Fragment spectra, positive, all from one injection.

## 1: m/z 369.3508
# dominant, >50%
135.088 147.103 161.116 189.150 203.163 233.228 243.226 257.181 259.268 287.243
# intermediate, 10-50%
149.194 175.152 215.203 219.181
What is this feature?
The ion is C27H45+. This scan alone may not settle the call. Some main peaks are unassigned, so the spectrum may be mixed. Eluted at 29.3 min.

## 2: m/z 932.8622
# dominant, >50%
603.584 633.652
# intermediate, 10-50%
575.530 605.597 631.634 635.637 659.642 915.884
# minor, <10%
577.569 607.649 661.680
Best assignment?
Ion formula probably C59H114NO6+. This scan alone may not settle the call. Eluted at 29.4 min.

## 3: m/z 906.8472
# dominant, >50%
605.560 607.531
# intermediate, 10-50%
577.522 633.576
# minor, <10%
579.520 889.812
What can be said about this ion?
The ion is C57H112NO6+. Eluted at 29.4 min.

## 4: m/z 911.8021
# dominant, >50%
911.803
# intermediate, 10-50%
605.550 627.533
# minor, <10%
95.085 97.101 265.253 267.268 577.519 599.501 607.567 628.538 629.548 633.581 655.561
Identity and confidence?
C57H108NaO6+; most likely C57H108O6 as [M+Na]+. No structure assigned. Class: Glycerolipids. Estimated probability 0.87. Eluted at 29.4 min.
Peak assignments: 911.803 precursor; 655.561 C41H76NaO4+; 627.533 C39H72NaO4+; 607.567 C39H75O4+; 605.550 C39H73O4+; 599.501 C37H68NaO4+; 577.519 C37H69O4+; 267.268 C18H35O+; 265.253 C18H33O+; 97.101 C7H13+; 95.085 C7H11+

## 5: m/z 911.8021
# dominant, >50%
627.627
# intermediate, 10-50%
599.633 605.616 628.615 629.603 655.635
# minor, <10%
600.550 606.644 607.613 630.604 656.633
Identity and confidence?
C57H108NaO6+; most likely C57H108O6 as [M+Na]+. No structure assigned. Class: Glycerolipids. This scan alone may not settle the call. Estimated probability 0.81. Eluted at 29.4 min.
Peak assignments: 655.635 C43H84NaO2+; 627.627 C40H83O4+

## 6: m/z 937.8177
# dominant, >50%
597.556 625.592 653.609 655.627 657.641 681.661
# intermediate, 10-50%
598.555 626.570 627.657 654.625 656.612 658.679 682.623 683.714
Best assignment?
The ion is C59H110NaO6+. Class: Glycerolipids. This scan alone may not settle the call. Estimated probability 0.91. Eluted at 29.5 min.
Peak assignments: 657.641 C41H85O5+; 656.612 C44H80O3+•; 653.609 C41H81O5+; 625.592 C43H77O2+; 597.556 C39H74NaO2+

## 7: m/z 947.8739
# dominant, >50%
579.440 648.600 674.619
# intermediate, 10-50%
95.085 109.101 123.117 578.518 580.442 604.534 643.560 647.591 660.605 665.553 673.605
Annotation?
Ion formula probably C59H115N2O6+. This scan alone may not settle the call. Eluted at 29.5 min.

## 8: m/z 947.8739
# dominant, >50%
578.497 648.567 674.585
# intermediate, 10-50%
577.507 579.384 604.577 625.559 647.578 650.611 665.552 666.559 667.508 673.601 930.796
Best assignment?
Ion formula probably C59H115N2O6+. This scan alone may not settle the call. Eluted at 29.5 min.

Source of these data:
Instrument: LTQ Velos ETD
This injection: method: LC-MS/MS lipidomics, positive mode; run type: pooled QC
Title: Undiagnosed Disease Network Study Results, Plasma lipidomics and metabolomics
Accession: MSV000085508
